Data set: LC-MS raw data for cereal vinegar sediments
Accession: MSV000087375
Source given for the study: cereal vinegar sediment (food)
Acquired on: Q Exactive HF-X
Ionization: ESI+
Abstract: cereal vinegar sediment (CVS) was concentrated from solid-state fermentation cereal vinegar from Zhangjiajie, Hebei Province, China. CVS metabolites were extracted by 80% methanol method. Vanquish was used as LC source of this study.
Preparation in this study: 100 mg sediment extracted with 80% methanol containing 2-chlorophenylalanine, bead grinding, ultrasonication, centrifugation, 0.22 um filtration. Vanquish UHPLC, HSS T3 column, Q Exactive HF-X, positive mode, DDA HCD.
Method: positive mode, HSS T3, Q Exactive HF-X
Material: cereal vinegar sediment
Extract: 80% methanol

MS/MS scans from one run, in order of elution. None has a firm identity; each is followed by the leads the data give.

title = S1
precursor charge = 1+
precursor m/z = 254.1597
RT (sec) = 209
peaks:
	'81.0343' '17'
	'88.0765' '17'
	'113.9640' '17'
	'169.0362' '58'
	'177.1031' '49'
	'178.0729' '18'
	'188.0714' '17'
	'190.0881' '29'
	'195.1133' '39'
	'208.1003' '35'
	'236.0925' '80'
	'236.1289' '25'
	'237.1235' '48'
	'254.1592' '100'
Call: Ion formula C10H24NO6+; adduct and structure open. This ion alone may not settle the call.

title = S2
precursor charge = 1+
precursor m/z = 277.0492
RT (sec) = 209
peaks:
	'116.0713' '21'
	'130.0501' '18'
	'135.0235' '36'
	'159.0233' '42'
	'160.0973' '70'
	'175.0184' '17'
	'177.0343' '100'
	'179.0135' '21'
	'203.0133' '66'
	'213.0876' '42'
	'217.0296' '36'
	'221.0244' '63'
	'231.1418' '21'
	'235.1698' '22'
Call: Likely metal adduct ion. Estimated probability 0.55.

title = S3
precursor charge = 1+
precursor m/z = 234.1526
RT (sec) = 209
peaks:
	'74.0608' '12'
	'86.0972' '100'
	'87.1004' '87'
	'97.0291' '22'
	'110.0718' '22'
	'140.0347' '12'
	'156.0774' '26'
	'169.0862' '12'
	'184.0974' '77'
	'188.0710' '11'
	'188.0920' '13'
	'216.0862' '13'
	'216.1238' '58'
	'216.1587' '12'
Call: Ion formula probably C10H21N2O4+. What was isolated is the M+1 isotope of that ion. Estimated probability 0.63.
